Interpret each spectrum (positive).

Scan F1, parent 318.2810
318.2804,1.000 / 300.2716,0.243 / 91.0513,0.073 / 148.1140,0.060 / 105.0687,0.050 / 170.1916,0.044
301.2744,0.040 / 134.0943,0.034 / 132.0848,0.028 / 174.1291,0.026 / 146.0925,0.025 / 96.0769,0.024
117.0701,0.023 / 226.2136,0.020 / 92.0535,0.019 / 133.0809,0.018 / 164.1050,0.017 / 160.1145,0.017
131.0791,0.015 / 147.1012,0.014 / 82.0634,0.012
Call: Neutral losses: H2O to 300.2716. By mass alone: 170.1916 C11H24N+. Observed at 1025 s.

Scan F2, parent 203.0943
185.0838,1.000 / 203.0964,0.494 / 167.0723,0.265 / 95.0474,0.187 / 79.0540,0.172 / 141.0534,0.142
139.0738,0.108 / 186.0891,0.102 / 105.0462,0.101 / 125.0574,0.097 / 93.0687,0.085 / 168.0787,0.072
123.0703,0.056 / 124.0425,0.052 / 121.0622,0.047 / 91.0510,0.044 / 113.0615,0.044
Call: Tentative formulas, best first: C10H11N4O+ 0.19. Neutral losses: H2O to 185.0838, 2 H2O to 167.0723. Observed at 251 s.

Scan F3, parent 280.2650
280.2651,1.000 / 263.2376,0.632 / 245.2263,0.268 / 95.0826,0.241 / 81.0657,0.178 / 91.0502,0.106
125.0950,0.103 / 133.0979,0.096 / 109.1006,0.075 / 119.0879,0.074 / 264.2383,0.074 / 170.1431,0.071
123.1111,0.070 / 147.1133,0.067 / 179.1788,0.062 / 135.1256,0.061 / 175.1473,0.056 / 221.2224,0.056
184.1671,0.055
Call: Best ion formula, uncertain: C18H34NO+. Likely class: Fatty Acyls. Observed at 1108 s.
Peaks: m/z 280.2651 C18H34NO+ precursor; m/z 263.2376 C18H31O+ loss of NH3; m/z 245.2263 C18H29+ loss of H2O + NH3; m/z 179.1788 C13H23+; m/z 125.0950 C8H13O+; m/z 109.1006 C8H13+

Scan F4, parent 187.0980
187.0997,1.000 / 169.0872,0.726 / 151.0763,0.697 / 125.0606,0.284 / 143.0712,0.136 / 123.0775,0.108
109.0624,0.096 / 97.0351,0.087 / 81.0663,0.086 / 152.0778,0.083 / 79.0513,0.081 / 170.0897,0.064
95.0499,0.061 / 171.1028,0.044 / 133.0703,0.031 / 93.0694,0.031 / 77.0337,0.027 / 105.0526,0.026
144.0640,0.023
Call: Tentative formulas, best first: C9H15O4+ 0.86. Top candidate: [M+H]+ of C9H14O4. Assuming C9H15O4+: main product ions: 169.0872 C9H13O3+, 151.0763 C9H11O2+, 143.0712 C7H11O3+, 125.0606 C7H9O2+, 95.0499 C6H7O+, 93.0694 C7H9+. Neutral losses: H2O to 169.0872, 2 H2O to 151.0763. Observed at 285 s.

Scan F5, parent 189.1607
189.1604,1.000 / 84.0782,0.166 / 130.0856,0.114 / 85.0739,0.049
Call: Composition C9H21N2O2+; not identified further. Observed at 101 s.

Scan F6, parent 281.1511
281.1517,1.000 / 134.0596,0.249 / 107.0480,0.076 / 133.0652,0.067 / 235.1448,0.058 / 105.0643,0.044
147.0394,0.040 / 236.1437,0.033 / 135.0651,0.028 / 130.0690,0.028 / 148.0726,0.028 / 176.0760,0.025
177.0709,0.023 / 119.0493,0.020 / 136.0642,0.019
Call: Best ion formula, uncertain: C14H21N2O4+. Likely class: Carboxylic acids and derivatives. Observed at 270 s.
Peaks: m/z 281.1517 C14H21N2O4+ precursor; m/z 235.1448 C13H19N2O2+ loss of CH2O2; m/z 147.0394 C4H7N2O4+; m/z 134.0596 C8H8NO+; m/z 133.0652 C9H9O+; m/z 119.0493 C8H7O+; m/z 107.0480 C7H7O+
Chance of each structure for C14H20N2O4 [M+H]+: CCC(C)C(N=Cc1c(CO)cnc(C)c1O)C(=O)O, p=0.16; Val-Tyr, CC(C)C(N)C(=O)NC(Cc1ccc(O)cc1)C(=O)O, p=0.03; other, p=0.81

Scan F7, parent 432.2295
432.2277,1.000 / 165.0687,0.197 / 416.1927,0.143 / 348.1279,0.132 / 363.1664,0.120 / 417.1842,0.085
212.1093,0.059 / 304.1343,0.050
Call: Best ion formula, uncertain: C26H30N3O3+. Observed at 965 s.

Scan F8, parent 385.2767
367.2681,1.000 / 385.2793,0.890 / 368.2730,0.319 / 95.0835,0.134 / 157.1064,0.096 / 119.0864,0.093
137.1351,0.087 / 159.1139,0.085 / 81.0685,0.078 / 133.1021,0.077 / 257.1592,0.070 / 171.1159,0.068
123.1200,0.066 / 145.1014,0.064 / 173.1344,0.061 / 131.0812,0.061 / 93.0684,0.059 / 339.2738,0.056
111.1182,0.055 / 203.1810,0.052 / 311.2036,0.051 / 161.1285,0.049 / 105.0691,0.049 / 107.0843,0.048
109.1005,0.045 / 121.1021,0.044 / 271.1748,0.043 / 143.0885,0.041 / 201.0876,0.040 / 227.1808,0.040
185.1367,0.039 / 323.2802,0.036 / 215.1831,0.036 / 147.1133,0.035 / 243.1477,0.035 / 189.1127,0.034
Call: Tentative formulas, best first: C22H41O3S+ 0.46. Neutral losses: H2O to 367.2681. By mass alone: 133.1021 C10H13+, 119.0864 C9H11+, 111.1182 C8H15+. Observed at 1120 s.

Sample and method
The study covers: Eurotium cristatum, Cladosporium tenuissimum, Penicillium sp., Penicillium oxalicum
This injection: treatment: EGCG bioconversion by fungus; medium: potato dextrose agar
Data set: 15 fungal isolates bioconversion EGCG
